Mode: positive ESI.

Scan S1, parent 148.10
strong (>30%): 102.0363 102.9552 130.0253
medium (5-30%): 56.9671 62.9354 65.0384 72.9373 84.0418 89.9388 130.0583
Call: Reads as inorganic or metal-containing ion. This scan alone may not settle the call. Estimated probability 0.78. Elutes at 151 s.

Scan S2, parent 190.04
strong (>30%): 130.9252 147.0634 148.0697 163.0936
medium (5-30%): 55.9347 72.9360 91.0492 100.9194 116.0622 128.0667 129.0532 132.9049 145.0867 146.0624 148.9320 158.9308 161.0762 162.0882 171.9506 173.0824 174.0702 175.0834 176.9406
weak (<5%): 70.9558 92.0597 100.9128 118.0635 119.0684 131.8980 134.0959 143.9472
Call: Reads as inorganic or metal-containing ion. This scan alone may not settle the call. Estimated probability 0.78. Elutes at 151 s.

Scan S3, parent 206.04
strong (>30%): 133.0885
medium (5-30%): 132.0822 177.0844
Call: Reads as inorganic or metal-containing ion. This scan alone may not settle the call. Estimated probability 0.78. Elutes at 143 s.

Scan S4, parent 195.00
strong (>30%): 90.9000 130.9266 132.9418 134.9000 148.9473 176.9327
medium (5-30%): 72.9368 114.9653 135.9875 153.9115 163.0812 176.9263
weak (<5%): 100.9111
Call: Reads as inorganic or metal-containing ion. This scan alone may not settle the call. Estimated probability 0.78. Elutes at 150 s.

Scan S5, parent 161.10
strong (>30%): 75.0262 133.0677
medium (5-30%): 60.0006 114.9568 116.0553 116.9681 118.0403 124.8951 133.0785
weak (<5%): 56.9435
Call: Reads as inorganic or metal-containing ion. This scan alone may not settle the call. Estimated probability 0.78. Elutes at 152 s.

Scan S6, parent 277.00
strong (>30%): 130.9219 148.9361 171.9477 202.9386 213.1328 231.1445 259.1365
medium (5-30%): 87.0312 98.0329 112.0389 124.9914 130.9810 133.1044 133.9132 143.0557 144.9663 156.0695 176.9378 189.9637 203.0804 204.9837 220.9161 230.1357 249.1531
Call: Reads as inorganic or metal-containing ion. This scan alone may not settle the call. Estimated probability 0.78. Elutes at 149 s.

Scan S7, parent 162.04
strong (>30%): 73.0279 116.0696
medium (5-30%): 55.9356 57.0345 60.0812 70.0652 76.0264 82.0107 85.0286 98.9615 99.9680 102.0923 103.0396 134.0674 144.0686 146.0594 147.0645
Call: By mass alone: 85.0286 C4H5O2+. The spectrum may be mixed. Elutes at 153 s.

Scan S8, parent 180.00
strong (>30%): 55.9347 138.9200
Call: Reads as inorganic or metal-containing ion. This scan alone may not settle the call. Estimated probability 0.78. Elutes at 144 s.

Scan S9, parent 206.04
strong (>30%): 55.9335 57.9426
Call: Reads as inorganic or metal-containing ion. This scan alone may not settle the call. Estimated probability 0.78. Elutes at 156 s.

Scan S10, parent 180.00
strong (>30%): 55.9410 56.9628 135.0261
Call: Reads as inorganic or metal-containing ion. This scan alone may not settle the call. Estimated probability 0.78. Elutes at 147 s.

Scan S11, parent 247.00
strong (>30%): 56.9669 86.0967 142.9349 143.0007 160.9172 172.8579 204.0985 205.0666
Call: Reads as inorganic or metal-containing ion. This scan alone may not settle the call. Estimated probability 0.78. Elutes at 150 s.

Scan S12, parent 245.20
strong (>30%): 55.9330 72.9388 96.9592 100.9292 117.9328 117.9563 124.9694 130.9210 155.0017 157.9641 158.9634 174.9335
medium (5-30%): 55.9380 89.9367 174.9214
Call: Reads as inorganic or metal-containing ion. This scan alone may not settle the call. Estimated probability 0.78. Elutes at 152 s.

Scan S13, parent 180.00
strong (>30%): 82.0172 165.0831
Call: Reads as inorganic or metal-containing ion. This scan alone may not settle the call. Estimated probability 0.78. Elutes at 142 s.

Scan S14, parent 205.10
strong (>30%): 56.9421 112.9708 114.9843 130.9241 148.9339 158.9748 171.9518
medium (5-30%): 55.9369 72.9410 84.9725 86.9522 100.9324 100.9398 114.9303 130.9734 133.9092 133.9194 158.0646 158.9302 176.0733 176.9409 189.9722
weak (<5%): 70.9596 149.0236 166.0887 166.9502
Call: Reads as inorganic or metal-containing ion. Estimated probability 0.80. Elutes at 152 s.

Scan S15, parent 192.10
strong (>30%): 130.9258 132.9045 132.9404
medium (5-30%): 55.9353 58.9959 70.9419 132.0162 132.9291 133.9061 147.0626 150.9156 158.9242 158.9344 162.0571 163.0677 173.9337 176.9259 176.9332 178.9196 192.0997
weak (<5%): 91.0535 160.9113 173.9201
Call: Reads as inorganic or metal-containing ion. This scan alone may not settle the call. Estimated probability 0.78. Elutes at 149 s.

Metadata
Source: Mus musculus
MS platform: ABI Sciex 5600 TripleTOF
Preparation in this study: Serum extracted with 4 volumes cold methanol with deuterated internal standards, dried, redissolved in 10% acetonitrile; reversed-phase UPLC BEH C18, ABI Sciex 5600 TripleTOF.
Genotype: Ahr heterozygous (Ahr+/-)
Treatment: none (chow diet)
Material: serum
Run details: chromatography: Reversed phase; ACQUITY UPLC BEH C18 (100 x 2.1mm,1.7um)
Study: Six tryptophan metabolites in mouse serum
